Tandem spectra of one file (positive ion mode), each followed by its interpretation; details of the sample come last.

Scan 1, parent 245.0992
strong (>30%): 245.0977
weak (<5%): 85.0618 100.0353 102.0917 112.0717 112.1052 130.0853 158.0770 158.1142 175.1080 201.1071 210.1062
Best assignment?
Losses from the precursor: CO2 to 201.1071.

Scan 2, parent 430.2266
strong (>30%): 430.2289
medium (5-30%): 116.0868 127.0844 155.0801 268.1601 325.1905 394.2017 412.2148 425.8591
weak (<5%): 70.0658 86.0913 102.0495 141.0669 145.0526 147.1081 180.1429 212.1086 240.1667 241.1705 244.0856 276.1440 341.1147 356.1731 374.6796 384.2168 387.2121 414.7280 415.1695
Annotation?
Losses from the precursor: H2O to 412.2148, 2 H2O to 394.2017, CH2O2 to 384.2168.

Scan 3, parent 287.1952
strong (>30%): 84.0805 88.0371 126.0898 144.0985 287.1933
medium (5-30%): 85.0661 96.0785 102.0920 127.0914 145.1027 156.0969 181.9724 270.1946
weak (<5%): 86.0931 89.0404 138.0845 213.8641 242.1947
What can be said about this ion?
Tentative composition C14H27N2O4+.

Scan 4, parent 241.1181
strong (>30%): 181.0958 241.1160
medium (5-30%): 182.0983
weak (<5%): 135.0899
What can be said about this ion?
Losses from the precursor: C2H4O2 to 181.0958. Formula candidates: C11H17N2O4+ 0.18.

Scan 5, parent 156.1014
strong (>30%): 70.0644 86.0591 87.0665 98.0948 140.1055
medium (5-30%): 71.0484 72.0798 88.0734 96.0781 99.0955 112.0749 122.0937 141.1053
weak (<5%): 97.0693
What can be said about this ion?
Likely formula C8H13NO2 ([M+H]+, ion C8H14NO2+).
Peaks:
70.0644 C4H8N+ (C4H6O2 lost)
71.0484 C4H7O+ (C4H7NO lost)
72.0798 C4H10N+ (C4H4O2 lost)
86.0591 C4H8NO+ (C4H6O lost)
98.0948 C6H12N+ (C2H2O2 lost)
112.0749 C6H10NO+ (C2H4O lost)

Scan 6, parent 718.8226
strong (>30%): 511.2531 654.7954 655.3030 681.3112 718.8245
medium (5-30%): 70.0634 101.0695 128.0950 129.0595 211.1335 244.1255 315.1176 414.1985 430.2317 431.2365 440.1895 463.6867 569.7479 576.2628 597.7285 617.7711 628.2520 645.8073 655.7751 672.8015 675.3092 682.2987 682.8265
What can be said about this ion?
Low-mass fragments fit 101.0695 C4H9N2O+, 70.0634 C4H8N+. Possible markers: 70.0634 (proline immonium).

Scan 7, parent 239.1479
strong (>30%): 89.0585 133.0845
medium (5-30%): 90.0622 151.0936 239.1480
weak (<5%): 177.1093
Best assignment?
Likely pentaethylene glycol, OCCOCCOCCOCCOCCO (C10H22O6, [M+H]+).
Peaks:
89.0585 C4H9O2+
133.0845 C6H13O3+
177.1093 C8H17O4+ (C2H6O2 lost)
239.1480 C10H23O6+ precursor
Possible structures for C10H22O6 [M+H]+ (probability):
pentaethylene glycol, OCCOCCOCCOCCOCCO: 89%
not listed: 11%

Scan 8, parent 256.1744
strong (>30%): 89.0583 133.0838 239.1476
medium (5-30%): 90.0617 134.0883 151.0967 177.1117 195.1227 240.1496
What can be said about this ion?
Likely pentaethylene glycol, OCCOCCOCCOCCOCCO (C10H22O6, [M+NH4]+).
Peaks:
89.0583 C4H9O2+
133.0838 C6H13O3+
239.1476 C10H23O6+ (NH3 lost)
Possible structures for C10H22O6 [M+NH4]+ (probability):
pentaethylene glycol, OCCOCCOCCOCCOCCO: 90%
not listed: 10%
